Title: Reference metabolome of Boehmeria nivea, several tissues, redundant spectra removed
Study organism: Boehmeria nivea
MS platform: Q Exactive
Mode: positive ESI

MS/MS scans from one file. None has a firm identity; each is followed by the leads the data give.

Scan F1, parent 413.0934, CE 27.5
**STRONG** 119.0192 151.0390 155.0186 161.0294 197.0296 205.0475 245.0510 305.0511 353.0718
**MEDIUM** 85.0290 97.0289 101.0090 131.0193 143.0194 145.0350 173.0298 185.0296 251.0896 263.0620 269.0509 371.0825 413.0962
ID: By mass alone: 151.0390 C8H7O3+, 97.0289 C5H5O2+, 85.0290 C4H5O2+.

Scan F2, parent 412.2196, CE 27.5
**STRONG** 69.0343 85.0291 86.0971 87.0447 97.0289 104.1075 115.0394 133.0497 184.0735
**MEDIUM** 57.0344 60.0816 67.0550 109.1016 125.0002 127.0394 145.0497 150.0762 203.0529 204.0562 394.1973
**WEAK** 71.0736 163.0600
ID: By mass alone: 127.0394 C6H7O3+, 115.0394 C5H7O3+, 109.1016 C8H13+, 104.1075 C5H14NO+, 97.0289 C5H5O2+, 87.0447 C4H7O2+, 86.0971 C5H12N+, 85.0291 C4H5O2+. Often a marker: 104.1075 (choline), 85.0291 (the acylcarnitine marker); isomers are possible.

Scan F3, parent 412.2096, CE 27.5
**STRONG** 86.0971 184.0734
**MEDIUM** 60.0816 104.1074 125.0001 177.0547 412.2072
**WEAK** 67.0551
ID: Tentatively the lipid LPC 9:1;O (C17H34NO8P, [M+H]+). (p = 0.74).
Assigned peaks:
- 412.2072: precursor
- 184.0734: C5H15NO4P+
- 177.0547: C10H9O3+
- 125.0001: C2H6O4P+
- 104.1074: C5H14NO+
- 86.0971: C5H12N+
- 60.0816: C3H10N+

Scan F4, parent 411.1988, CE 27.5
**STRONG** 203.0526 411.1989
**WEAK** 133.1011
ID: Tentative composition C19H32NaO8+. (p = 0.74).
Structure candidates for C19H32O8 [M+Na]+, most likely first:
- 20% Dihydroroseoside, CC(C=CC1(O)C(C)CC(=O)CC1(C)C)OC1OC(CO)C(O)C(O)C1O
- 6% CC1=C(C=CC(C)OC2OC(CO)C(O)C(O)C2O)C(C)(C)CC(O)C1O
- 4% Rehmaionoside C, CC(=O)C=CC1(O)C(C)(C)CCCC1(C)OC1OC(CO)C(O)C(O)C1O
- 70% not listed
Assigned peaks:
- 411.1989: precursor
- 203.0526: C6H12NaO6+

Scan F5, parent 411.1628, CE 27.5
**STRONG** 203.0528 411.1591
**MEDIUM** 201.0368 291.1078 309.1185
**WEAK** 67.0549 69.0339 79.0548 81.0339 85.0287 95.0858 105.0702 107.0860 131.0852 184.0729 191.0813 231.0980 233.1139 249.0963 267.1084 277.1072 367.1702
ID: By mass alone: 85.0287 C4H5O2+, 69.0339 C4H5O+.

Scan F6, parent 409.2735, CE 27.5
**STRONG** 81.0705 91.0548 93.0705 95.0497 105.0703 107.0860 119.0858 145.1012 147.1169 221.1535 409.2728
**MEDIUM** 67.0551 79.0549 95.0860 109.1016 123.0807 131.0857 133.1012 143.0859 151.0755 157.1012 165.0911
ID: Ion C27H37O3+, likely [M+H]+ of C27H36O3; structure open. (p = 0.80).
Structure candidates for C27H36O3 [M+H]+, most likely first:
- 23% Apo-10'-violaxanthal, CC(C=CC=O)=CC=CC=C(C)C=CC=C(C)C=CC12OC1(C)CC(O)CC2(C)C
- 5% CC(C=CC=O)=CC=CC=C(C)C=CC=C(C)C1C=C2C(C)(C)CC(O)CC2(C)O1 (in silico)
- 3% CC(=O)CCCC(C)(C)C(=O)C=CC(C)=CC=CC(C)=CC=CC=C(C)C=CC=O
- 69% not listed
Assigned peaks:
- 409.2728: precursor
- 221.1535: C14H21O2+
- 165.0911: C10H13O2+
- 157.1012: C12H13+
- 151.0755: C9H11O2+
- 147.1169: C11H15+
- 145.1012: C11H13+
- 143.0859: C11H11+
- 133.1012: C10H13+
- 131.0857: C10H11+
- 123.0807: C8H11O+
- 119.0858: C9H11+
- 109.1016: C8H13+
- 107.0860: C8H11+
- 105.0703: C8H9+
- 95.0860: C7H11+
- 95.0497: C6H7O+
- 93.0705: C7H9+
- 91.0548: C7H7+
- 81.0705: C6H9+
- 79.0549: C6H7+
- 67.0551: C5H7+

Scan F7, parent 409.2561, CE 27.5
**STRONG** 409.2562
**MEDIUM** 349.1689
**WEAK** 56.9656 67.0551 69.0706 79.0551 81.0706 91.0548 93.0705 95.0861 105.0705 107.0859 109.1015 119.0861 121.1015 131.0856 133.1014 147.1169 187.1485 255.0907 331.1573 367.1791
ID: By mass alone: 147.1169 C11H15+, 133.1014 C10H13+, 131.0856 C10H11+, 121.1015 C9H13+, 119.0861 C9H11+, 109.1015 C8H13+, 107.0859 C8H11+, 105.0705 C8H9+, 95.0861 C7H11+, 93.0705 C7H9+, 91.0548 C7H7+, 81.0706 C6H9+, 69.0706 C5H9+. Often a marker: 91.0548 (benzyl or tropylium); isomers are possible.

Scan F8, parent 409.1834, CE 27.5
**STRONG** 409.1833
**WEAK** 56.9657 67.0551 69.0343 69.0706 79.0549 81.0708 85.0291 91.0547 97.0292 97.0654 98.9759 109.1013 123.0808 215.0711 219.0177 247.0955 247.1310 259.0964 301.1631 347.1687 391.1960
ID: Tentative composition C19H30NaO8+. (p = 0.81).
Assigned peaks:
- 409.1833: precursor
- 301.1631: C13H26NaO6+
- 247.1310: C13H20NaO3+
- 247.0955: C12H16NaO4+
- 215.0711: C13H11O3+
- 123.0808: C8H11O+
- 109.1013: C8H13+
- 97.0654: C6H9O+
- 97.0292: C5H5O2+
- 91.0547: C7H7+
- 85.0291: C4H5O2+
- 81.0708: C6H9+
- 79.0549: C6H7+
- 69.0706: C5H9+
- 69.0343: C4H5O+
- 67.0551: C5H7+

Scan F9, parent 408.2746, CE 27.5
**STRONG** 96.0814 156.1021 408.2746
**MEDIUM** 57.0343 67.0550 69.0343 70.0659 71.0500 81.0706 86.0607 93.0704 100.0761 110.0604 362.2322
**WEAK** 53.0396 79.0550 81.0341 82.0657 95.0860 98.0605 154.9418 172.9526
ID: Ion C23H38NO5+, likely [M+H]+ of C23H37NO5; structure open. (p = 0.84).
Assigned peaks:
- 408.2746: precursor
- 156.1021: C8H14NO2+
- 110.0604: C6H8NO+
- 100.0761: C5H10NO+
- 98.0605: C5H8NO+
- 96.0814: C6H10N+
- 93.0704: C7H9+
- 86.0607: C4H8NO+
- 82.0657: C5H8N+
- 81.0706: C6H9+
- 71.0500: C4H7O+
- 70.0659: C4H8N+
- 69.0343: C4H5O+
- 67.0550: C5H7+
- 57.0343: C3H5O+
- 53.0396: C4H5+

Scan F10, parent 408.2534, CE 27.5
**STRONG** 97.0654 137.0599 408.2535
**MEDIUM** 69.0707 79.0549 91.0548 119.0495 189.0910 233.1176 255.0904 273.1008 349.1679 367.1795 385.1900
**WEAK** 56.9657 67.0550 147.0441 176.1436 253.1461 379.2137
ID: Tentative composition C26H34NO3+. (p = 0.65).
Assigned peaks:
- 408.2535: precursor
- 255.0904: C15H13NO3+•
- 233.1176: C14H17O3+
- 189.0910: C12H13O2+
- 147.0441: C9H7O2+
- 137.0599: C8H9O2+
- 119.0495: C8H7O+
- 97.0654: C6H9O+
- 91.0548: C7H7+
- 79.0549: C6H7+
- 69.0707: C5H9+
- 67.0550: C5H7+

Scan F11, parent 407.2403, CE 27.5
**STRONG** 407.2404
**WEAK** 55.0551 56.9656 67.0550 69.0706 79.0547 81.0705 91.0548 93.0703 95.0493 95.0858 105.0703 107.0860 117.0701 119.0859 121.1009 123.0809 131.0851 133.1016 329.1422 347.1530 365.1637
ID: Ion C21H36NaO6+, likely [M+Na]+ of C21H36O6; structure open. (p = 0.72).
Assigned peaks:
- 407.2404: precursor
- 133.1016: C10H13+
- 131.0851: C10H11+
- 123.0809: C8H11O+
- 121.1009: C9H13+
- 119.0859: C9H11+
- 117.0701: C9H9+
- 107.0860: C8H11+
- 105.0703: C8H9+
- 95.0858: C7H11+
- 95.0493: C6H7O+
- 93.0703: C7H9+
- 91.0548: C7H7+
- 81.0705: C6H9+
- 79.0547: C6H7+
- 69.0706: C5H9+
- 67.0550: C5H7+
- 55.0551: C4H7+

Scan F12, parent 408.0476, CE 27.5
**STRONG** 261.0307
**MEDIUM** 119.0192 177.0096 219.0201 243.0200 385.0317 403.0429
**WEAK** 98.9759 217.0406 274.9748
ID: Not annotated.

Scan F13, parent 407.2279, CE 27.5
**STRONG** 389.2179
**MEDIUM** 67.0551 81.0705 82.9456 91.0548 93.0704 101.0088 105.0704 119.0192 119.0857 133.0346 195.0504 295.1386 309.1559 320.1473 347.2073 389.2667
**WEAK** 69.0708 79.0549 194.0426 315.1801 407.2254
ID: Mass differences fit H2O to 389.2179. Ranked ion formulas (unconfirmed): C19H35O9+ (59% of fragment height). Top candidate: [M+H]+ of C19H34O9. Assuming C19H35O9+: fragments: 389.2179 C19H33O8+, 347.2073 C17H31O7+, 309.1559 C13H25O8+, 195.0504 C6H11O7+, 119.0857 C9H11+, 105.0704 C8H9+, 93.0704 C7H9+, 91.0548 C7H7+, 81.0705 C6H9+, 79.0549 C6H7+, 69.0708 C5H9+, 67.0551 C5H7+.

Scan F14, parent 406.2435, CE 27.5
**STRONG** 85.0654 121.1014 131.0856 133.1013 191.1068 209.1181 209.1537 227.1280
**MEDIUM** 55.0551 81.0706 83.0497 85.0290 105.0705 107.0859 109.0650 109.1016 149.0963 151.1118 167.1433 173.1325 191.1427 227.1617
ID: Ion C19H36NO8+, likely [M+NH4]+ of C19H32O8; structure open. (p = 0.83).
Assigned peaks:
- 227.1280: C12H19O4+
- 209.1537: C13H21O2+
- 209.1181: C12H17O3+
- 191.1427: C13H19O+
- 191.1068: C12H15O2+
- 173.1325: C13H17+
- 167.1433: C11H19O+
- 151.1118: C10H15O+
- 149.0963: C10H13O+
- 133.1013: C10H13+
- 131.0856: C10H11+
- 121.1014: C9H13+
- 109.1016: C8H13+
- 109.0650: C7H9O+
- 107.0859: C8H11+
- 105.0705: C8H9+
- 85.0654: C5H9O+
- 85.0290: C4H5O2+
- 83.0497: C5H7O+
- 81.0706: C6H9+
- 55.0551: C4H7+

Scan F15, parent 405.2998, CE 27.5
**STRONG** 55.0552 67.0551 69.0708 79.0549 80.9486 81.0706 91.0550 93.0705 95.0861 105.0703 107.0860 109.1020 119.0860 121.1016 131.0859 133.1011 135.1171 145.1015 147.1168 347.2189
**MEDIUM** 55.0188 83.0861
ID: By mass alone: 147.1168 C11H15+, 145.1015 C11H13+, 135.1171 C10H15+, 133.1011 C10H13+, 131.0859 C10H11+, 121.1016 C9H13+, 119.0860 C9H11+, 109.1020 C8H13+, 107.0860 C8H11+, 105.0703 C8H9+, 95.0861 C7H11+, 93.0705 C7H9+, 91.0550 C7H7+, 83.0861 C6H11+, 81.0706 C6H9+, 79.0549 C6H7+. Often a marker: 91.0550 (benzyl or tropylium); isomers are possible.

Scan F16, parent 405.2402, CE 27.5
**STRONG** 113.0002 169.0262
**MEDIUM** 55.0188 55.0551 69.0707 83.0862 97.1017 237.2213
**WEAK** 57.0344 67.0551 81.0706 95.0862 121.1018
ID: By mass alone: 97.1017 C7H13+, 83.0862 C6H11+. Ranked ion formulas (unconfirmed): C20H38O6P+ (72% of fragment height).

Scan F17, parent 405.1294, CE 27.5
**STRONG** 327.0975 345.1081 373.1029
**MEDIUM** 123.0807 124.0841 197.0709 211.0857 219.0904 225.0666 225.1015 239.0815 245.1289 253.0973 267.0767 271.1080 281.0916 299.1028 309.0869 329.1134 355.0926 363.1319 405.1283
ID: Ion C19H21N2O8+, likely [M+H]+ of C19H20N2O8; structure open. (p = 0.79).
Assigned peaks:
- 405.1283: precursor
- 373.1029: C18H17N2O7+ (loss of CH4O)
- 363.1319: C18H21NO7+•
- 355.0926: C18H15N2O6+ (loss of CH6O2)
- 345.1081: C17H17N2O6+ (loss of C2H4O2)
- 329.1134: C17H17N2O5+ (loss of C2H4O3)
- 327.0975: C17H15N2O5+ (loss of C2H6O3)
- 309.0869: C17H13N2O4+ (loss of C2H8O4)
- 299.1028: C16H15N2O4+
- 271.1080: C15H15N2O3+
- 267.0767: C15H11N2O3+
- 253.0973: C15H13N2O2+
- 245.1289: C14H17N2O2+
- 239.0815: C14H11N2O2+
- 225.0666: C13H9N2O2+
- 219.0904: C12H13NO3+•
- 197.0709: C12H9N2O+
- 123.0807: C8H11O+

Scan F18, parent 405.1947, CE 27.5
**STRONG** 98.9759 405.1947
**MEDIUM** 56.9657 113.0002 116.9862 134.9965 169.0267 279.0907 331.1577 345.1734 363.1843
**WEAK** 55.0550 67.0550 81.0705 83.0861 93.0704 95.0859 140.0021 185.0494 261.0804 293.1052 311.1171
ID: Mass differences fit C2H2O to 363.1843. By mass alone: 95.0859 C7H11+, 93.0704 C7H9+, 83.0861 C6H11+, 81.0705 C6H9+.

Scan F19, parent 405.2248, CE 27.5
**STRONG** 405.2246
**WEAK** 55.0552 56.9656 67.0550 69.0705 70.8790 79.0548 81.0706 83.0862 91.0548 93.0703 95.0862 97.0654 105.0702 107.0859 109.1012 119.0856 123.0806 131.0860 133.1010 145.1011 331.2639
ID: By mass alone: 145.1011 C11H13+, 131.0860 C10H11+, 123.0806 C8H11O+, 119.0856 C9H11+, 109.1012 C8H13+, 107.0859 C8H11+, 105.0702 C8H9+, 97.0654 C6H9O+, 95.0862 C7H11+, 93.0703 C7H9+, 91.0548 C7H7+, 83.0862 C6H11+, 81.0706 C6H9+, 79.0548 C6H7+, 69.0705 C5H9+. Often a marker: 91.0548 (benzyl or tropylium); isomers are possible.

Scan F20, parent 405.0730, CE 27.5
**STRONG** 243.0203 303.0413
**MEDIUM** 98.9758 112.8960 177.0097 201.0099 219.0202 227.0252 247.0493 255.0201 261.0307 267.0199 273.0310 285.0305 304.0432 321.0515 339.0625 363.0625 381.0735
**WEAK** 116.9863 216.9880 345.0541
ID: Mass differences fit C2H2O to 363.0625, C6H10O5 to 243.0203. Ranked ion formulas (unconfirmed): C16H18N2NaO7S+ (97% of fragment height).

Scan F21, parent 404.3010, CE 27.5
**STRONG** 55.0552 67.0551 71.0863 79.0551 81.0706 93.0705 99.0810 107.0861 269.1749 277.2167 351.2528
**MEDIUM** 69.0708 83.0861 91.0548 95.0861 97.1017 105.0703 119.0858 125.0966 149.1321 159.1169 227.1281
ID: Ion C21H42NO6+, likely [M+NH4]+ of C21H38O6; structure open. (p = 0.96).
Assigned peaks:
- 277.2167: C18H29O2+
- 159.1169: C12H15+
- 149.1321: C11H17+
- 125.0966: C8H13O+
- 119.0858: C9H11+
- 107.0861: C8H11+
- 105.0703: C8H9+
- 99.0810: C6H11O+
- 97.1017: C7H13+
- 95.0861: C7H11+
- 93.0705: C7H9+
- 91.0548: C7H7+
- 83.0861: C6H11+
- 81.0706: C6H9+
- 79.0551: C6H7+
- 71.0863: C5H11+
- 69.0708: C5H9+
- 67.0551: C5H7+
- 55.0552: C4H7+

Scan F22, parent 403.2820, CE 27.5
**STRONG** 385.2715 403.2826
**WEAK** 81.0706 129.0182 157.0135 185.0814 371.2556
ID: Tentative composition C23H40NaO4+. (p = 0.70).
Assigned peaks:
- 403.2826: precursor
- 385.2715: C23H38NaO3+ (loss of H2O)
- 371.2556: C22H36NaO3+ (loss of CH4O)
- 185.0814: C9H13O4+
- 129.0182: C5H5O4+
